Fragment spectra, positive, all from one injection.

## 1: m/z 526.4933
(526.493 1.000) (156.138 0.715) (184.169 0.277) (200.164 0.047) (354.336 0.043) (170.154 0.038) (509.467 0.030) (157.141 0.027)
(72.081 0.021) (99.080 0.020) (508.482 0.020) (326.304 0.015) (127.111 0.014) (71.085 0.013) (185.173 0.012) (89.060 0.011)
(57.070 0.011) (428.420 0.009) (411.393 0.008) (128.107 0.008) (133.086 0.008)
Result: Best ion formula, uncertain: C31H64N3O3+. A better scan would help confirm this. It comes off at 450 s.
Peak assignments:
526.493 = precursor
509.467 = C31H61N2O3+ (loss of NH3)
354.336 = C22H44NO2+ (loss of C9H20N2O)
200.164 = C11H22NO2+
184.169 = C11H22NO+
170.154 = C10H20NO+
156.138 = C9H18NO+

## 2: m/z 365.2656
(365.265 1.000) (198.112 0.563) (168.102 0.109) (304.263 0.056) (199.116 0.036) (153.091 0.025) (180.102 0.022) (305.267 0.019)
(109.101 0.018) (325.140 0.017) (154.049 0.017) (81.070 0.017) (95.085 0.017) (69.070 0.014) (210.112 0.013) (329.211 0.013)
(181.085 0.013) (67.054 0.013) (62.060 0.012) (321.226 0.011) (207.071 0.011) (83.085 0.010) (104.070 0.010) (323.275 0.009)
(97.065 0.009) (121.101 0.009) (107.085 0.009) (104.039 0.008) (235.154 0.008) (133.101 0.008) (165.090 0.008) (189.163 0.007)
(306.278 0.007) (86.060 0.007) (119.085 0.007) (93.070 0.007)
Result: Best ion formula, uncertain: C20H38NaO4+. Another ion of the same compound would help confirm this. It comes off at 452 s.

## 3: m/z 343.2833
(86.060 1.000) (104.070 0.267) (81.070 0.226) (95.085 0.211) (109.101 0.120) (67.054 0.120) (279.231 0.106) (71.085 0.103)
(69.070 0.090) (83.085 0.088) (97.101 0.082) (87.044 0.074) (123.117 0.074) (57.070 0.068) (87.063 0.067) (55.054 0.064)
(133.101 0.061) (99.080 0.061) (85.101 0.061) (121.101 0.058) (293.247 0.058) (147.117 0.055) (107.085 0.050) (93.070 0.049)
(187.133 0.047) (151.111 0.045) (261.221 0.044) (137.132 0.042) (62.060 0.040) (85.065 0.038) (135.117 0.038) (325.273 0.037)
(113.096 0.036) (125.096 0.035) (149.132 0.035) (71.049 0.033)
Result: C20H39O4+; most likely C20H38O4 as [M+H]+. No structure assigned. Much of the strong signal is not assigned to this ion. It comes off at 452 s.

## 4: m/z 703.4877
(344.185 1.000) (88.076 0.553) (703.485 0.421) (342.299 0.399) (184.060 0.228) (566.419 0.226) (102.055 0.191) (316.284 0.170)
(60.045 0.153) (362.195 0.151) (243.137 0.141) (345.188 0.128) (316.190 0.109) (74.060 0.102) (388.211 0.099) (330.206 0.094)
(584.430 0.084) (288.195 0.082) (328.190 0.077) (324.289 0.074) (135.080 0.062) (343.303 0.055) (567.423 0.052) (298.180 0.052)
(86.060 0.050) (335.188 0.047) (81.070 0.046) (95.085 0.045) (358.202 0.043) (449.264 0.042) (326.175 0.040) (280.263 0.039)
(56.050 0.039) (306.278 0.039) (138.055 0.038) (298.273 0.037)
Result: Formula candidates: C40H67N2O8+ 0.62. Under C40H67N2O8+: fragments: 584.430 C36H58NO5+, 566.419 C36H56NO4+, 449.264 C24H37N2O6+, 388.211 C22H30NO5+, 362.195 C20H28NO5+, 344.185 C20H26NO4+, 342.299 C20H40NO3+, 330.206 C20H28NO3+, 328.190 C20H26NO3+, 324.289 C20H38NO2+, 316.284 C18H38NO3+, 316.190 C19H26NO3+, 298.180 C19H24NO2+, 288.195 C18H26NO2+, 243.137 C16H19O2+, 184.060 C8H10NO4+, 135.080 C9H11O+, 102.055 C4H8NO2+, 95.085 C7H11+, 88.076 C4H10NO+, 86.060 C4H8NO+, 81.070 C6H9+, 74.060 C3H8NO+, 60.045 C2H6NO+. It comes off at 452 s.

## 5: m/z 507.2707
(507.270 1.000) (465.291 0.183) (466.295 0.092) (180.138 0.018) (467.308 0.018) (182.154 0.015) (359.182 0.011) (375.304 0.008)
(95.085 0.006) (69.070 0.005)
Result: Composition C29H40NaO6+; not identified further. Another ion of the same compound would help confirm this. It comes off at 453 s.

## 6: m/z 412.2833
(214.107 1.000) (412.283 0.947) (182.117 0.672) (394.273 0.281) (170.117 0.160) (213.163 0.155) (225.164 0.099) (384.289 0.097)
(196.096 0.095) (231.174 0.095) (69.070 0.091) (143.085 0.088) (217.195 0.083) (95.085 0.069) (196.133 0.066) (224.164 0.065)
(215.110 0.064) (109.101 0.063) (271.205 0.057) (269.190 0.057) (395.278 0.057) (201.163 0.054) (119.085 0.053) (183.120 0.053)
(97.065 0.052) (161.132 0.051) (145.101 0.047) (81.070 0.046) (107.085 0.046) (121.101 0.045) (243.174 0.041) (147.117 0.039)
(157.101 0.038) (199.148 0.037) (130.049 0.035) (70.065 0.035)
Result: Composition C26H38NO3+; not identified further. Likely class: Prenol lipids. It comes off at 453 s.
Peak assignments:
412.283 = precursor
394.273 = C26H36NO2+ (loss of H2O)
384.289 = C25H38NO2+ (loss of CO)
271.205 = C19H27O+ (loss of C7H11NO2)
269.190 = C19H25O+ (loss of C7H13NO2)
243.174 = C17H23O+ (loss of C9H15NO2)
231.174 = C16H23O+ (loss of C10H15NO2)
225.164 = C17H21+ (loss of C9H17NO3)
224.164 = C13H22NO2+ (loss of C13H16O)
217.195 = C16H25+ (loss of C10H13NO3)
213.163 = C16H21+ (loss of C10H17NO3)
201.163 = C15H21+
196.133 = C11H18NO2+
196.096 = C10H14NO3+
182.117 = C10H16NO2+
170.117 = C9H16NO2+
161.132 = C12H17+
145.101 = C11H13+
143.085 = C11H11+
121.101 = C9H13+
119.085 = C9H11+
109.101 = C8H13+
107.085 = C8H11+
97.065 = C6H9O+
95.085 = C7H11+
81.070 = C6H9+
69.070 = C5H9+

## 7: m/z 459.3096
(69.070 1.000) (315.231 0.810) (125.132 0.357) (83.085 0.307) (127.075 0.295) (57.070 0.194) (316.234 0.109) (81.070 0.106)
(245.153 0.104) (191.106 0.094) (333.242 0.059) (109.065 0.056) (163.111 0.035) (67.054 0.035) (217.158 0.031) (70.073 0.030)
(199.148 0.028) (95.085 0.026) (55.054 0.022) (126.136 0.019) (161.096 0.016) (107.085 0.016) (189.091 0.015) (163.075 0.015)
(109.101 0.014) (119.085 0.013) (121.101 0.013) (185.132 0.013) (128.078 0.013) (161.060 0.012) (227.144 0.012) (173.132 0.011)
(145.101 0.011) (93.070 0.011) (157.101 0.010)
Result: [M+H]+ of C28H42O5; a weak lead is Chaxine B, CC(C)C(C)C=CC(C)C1CCC2C(=CC(=O)OC3(C)CCC(O)CC3=O)C(=O)CCC21C or something close to it. Likely class: Prenol lipids. It comes off at 454 s.
Peak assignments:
333.242 = C21H33O3+ (loss of C7H10O2)
315.231 = C21H31O2+ (loss of C7H12O3)
245.153 = C16H21O2+
191.106 = C12H15O2+
127.075 = C7H11O2+
125.132 = C9H17+
109.065 = C7H9O+
83.085 = C6H11+
81.070 = C6H9+
69.070 = C5H9+
57.070 = C4H9+
Ranked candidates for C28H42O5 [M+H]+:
Chaxine B, CC(C)C(C)C=CC(C)C1CCC2C(=CC(=O)OC3(C)CCC(O)CC3=O)C(=O)CCC21C, p=38%
CC(C)C(C)C=CC(C)C1CCC2C(=CC(=O)OC3CCC(C)(O)C(=O)C3)C(=O)CCC21C, p=22%
not listed, p=40%

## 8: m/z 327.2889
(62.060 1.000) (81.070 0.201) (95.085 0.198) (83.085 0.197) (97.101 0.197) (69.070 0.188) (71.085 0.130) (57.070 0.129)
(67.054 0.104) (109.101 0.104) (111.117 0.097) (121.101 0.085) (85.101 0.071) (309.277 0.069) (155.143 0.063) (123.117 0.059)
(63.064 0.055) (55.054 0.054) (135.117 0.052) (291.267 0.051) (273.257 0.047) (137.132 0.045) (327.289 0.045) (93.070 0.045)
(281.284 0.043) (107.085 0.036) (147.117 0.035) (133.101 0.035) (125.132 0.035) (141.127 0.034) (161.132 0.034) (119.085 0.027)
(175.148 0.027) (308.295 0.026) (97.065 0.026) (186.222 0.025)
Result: Composition C20H39O3+; not identified further. It comes off at 454 s.
Peak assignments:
327.289 = precursor
291.267 = C20H35O+ (loss of 2 H2O)
281.284 = C19H37O+ (loss of CH2O2)
273.257 = C20H33+ (loss of 3 H2O)
155.143 = C10H19O+ (loss of C10H20O2)
137.132 = C10H17+ (loss of C10H22O3)
135.117 = C10H15+ (loss of C10H24O3)
123.117 = C9H15+
121.101 = C9H13+
111.117 = C8H15+
109.101 = C8H13+
97.101 = C7H13+
95.085 = C7H11+
93.070 = C7H9+
85.101 = C6H13+
83.085 = C6H11+
81.070 = C6H9+
71.085 = C5H11+
69.070 = C5H9+
67.054 = C5H7+
57.070 = C4H9+
55.054 = C4H7+

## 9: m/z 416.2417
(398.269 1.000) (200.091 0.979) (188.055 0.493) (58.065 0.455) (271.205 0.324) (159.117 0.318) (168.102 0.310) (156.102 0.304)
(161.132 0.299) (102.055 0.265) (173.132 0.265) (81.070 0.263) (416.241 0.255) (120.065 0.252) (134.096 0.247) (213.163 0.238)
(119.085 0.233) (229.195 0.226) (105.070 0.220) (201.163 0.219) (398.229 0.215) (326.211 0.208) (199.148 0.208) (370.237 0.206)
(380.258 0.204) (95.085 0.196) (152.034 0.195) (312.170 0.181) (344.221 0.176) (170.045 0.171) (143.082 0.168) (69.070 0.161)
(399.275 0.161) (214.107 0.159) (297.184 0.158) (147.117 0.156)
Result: C24H34NO5+; most likely C24H33NO5 as [M+H]+. No structure assigned. It comes off at 455 s.
Peak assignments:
416.241 = precursor
370.237 = C23H32NO3+ (loss of CH2O2)
344.221 = C21H30NO3+ (loss of C3H4O2)
326.211 = C21H28NO2+ (loss of C3H6O3)
297.184 = C20H25O2+ (loss of C4H9NO3)
271.205 = C19H27O+ (loss of C5H7NO4)
229.195 = C17H25+ (loss of C7H9NO5)
214.107 = C10H16NO4+
213.163 = C16H21+
201.163 = C15H21+
200.091 = C9H14NO4+
199.148 = C15H19+
188.055 = C7H10NO5+
173.132 = C13H17+
170.045 = C7H8NO4+
168.102 = C9H14NO2+
161.132 = C12H17+
159.117 = C12H15+
156.102 = C8H14NO2+
152.034 = C7H6NO3+
147.117 = C11H15+
134.096 = C9H12N+
120.065 = C4H10NO3+
119.085 = C9H11+
105.070 = C8H9+
102.055 = C4H8NO2+
95.085 = C7H11+
81.070 = C6H9+
69.070 = C5H9+
58.065 = C3H8N+

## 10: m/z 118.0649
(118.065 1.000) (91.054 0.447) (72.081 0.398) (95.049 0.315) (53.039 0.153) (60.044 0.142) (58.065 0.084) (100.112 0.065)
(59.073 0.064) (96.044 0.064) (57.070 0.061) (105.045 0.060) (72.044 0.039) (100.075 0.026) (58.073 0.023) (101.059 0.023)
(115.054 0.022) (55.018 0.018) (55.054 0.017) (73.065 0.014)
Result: Best ion formula, uncertain: C8H8N+. It comes off at 455 s.

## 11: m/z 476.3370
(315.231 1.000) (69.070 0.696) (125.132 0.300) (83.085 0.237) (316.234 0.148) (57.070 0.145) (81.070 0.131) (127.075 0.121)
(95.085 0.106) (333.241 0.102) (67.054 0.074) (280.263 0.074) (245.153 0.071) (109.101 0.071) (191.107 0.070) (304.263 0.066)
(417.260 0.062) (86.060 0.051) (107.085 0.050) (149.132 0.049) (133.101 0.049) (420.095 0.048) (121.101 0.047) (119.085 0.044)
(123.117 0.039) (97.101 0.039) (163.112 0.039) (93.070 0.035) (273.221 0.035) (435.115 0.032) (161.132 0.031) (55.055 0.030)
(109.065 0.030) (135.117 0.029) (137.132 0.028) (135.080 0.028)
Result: [M+NH4]+ of C28H42O5; a weak lead is Chaxine B, CC(C)C(C)C=CC(C)C1CCC2C(=CC(=O)OC3(C)CCC(O)CC3=O)C(=O)CCC21C or something close to it. It comes off at 456 s.
Peak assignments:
333.241 = C21H33O3+ (loss of C7H13NO2)
315.231 = C21H31O2+ (loss of C7H15NO3)
304.263 = C20H34NO+ (loss of C8H12O4)
280.263 = C18H34NO+ (loss of C10H12O4)
245.153 = C16H21O2+
191.107 = C12H15O2+
149.132 = C11H17+
133.101 = C10H13+
127.075 = C7H11O2+
125.132 = C9H17+
121.101 = C9H13+
119.085 = C9H11+
109.101 = C8H13+
107.085 = C8H11+
95.085 = C7H11+
83.085 = C6H11+
81.070 = C6H9+
69.070 = C5H9+
67.054 = C5H7+
57.070 = C4H9+
Ranked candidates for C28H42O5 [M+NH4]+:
Chaxine B, CC(C)C(C)C=CC(C)C1CCC2C(=CC(=O)OC3(C)CCC(O)CC3=O)C(=O)CCC21C, p=33%
CC(C)C(C)C=CC(C)C1CCC2C(=CC(=O)OC3CCC(C)(O)C(=O)C3)C(=O)CCC21C, p=14%
not listed, p=53%

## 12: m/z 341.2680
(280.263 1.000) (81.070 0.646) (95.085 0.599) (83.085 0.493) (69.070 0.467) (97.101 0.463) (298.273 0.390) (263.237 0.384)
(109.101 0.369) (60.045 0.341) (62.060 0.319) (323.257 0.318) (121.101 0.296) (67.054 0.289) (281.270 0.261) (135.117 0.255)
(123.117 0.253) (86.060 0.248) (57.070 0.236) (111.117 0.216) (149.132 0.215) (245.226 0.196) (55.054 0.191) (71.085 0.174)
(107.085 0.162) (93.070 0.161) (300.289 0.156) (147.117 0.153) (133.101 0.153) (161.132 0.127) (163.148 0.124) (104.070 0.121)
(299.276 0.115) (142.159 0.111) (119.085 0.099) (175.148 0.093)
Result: C20H37O4+; most likely C20H36O4 as [M+H]+. No structure assigned. It comes off at 456 s.
Peak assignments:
323.257 = C20H35O3+ (loss of H2O)
263.237 = C18H31O+ (loss of C2H6O3)
245.226 = C18H29+ (loss of C2H8O4)
175.148 = C13H19+ (loss of C7H18O4)
163.148 = C12H19+ (loss of C8H18O4)
161.132 = C12H17+ (loss of C8H20O4)
149.132 = C11H17+ (loss of C9H20O4)
147.117 = C11H15+ (loss of C9H22O4)
135.117 = C10H15+
133.101 = C10H13+
123.117 = C9H15+
121.101 = C9H13+
119.085 = C9H11+
111.117 = C8H15+
109.101 = C8H13+
107.085 = C8H11+
97.101 = C7H13+
95.085 = C7H11+
93.070 = C7H9+
83.085 = C6H11+
81.070 = C6H9+
71.085 = C5H11+
69.070 = C5H9+
67.054 = C5H7+
57.070 = C4H9+
55.054 = C4H7+

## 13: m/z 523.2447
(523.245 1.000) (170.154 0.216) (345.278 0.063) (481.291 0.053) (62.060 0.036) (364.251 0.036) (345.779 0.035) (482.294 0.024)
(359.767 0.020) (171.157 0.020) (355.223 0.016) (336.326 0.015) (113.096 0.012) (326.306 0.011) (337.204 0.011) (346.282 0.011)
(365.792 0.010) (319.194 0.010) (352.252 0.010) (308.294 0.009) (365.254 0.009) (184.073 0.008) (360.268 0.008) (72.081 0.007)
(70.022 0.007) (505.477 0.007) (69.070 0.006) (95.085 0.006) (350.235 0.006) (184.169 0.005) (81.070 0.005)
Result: Composition C29H40KO6+; not identified further. Another ion of the same compound would help confirm this. It comes off at 457 s.

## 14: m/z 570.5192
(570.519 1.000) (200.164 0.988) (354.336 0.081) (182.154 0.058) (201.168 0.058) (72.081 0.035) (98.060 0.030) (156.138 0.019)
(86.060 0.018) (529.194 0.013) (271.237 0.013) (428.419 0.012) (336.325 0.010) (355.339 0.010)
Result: Formula candidates: C33H68N3O4+ 0.22. It comes off at 457 s.

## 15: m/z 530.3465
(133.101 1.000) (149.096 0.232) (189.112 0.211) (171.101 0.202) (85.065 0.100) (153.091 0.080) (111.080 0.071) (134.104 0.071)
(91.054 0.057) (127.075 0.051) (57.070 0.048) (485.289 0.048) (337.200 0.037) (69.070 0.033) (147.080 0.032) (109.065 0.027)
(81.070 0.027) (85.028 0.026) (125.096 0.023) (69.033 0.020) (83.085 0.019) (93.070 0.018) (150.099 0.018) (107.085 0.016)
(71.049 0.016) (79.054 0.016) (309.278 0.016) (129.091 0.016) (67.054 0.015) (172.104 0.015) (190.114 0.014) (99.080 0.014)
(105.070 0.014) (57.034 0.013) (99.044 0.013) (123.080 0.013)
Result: C31H48NO6+; most likely C31H44O6 as [M+NH4]+. No structure assigned. Likely class: Benzene and substituted derivatives. It comes off at 458 s.
Peak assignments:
485.289 = C29H41O6+ (loss of C2H7N)
189.112 = C9H17O4+
171.101 = C9H15O3+
153.091 = C9H13O2+
149.096 = C10H13O+
133.101 = C10H13+
127.075 = C7H11O2+
111.080 = C7H11O+
91.054 = C7H7+
85.065 = C5H9O+
57.070 = C4H9+

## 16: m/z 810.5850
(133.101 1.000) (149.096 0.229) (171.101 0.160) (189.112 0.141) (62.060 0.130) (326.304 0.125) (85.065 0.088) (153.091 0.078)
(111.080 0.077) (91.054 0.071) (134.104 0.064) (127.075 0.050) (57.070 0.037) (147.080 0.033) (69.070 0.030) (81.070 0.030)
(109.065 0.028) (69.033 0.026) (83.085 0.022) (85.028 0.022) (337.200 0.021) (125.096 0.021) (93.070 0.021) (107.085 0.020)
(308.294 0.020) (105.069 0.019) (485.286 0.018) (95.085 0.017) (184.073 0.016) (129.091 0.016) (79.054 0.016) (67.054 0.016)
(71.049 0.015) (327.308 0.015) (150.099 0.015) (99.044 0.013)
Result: By mass alone: 171.101 C9H15O3+, 153.091 C9H13O2+, 149.096 C10H13O+, 133.101 C10H13+, 127.075 C7H11O2+, 111.080 C7H11O+, 91.054 C7H7+, 85.065 C5H9O+, 62.060 C2H8NO+. It comes off at 459 s.

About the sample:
Source: Alternaria
Mass spectrometer: Q Exactive
This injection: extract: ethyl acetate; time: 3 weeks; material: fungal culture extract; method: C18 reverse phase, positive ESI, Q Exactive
Title: Chemical and Genetic Fungal Diversity
Repository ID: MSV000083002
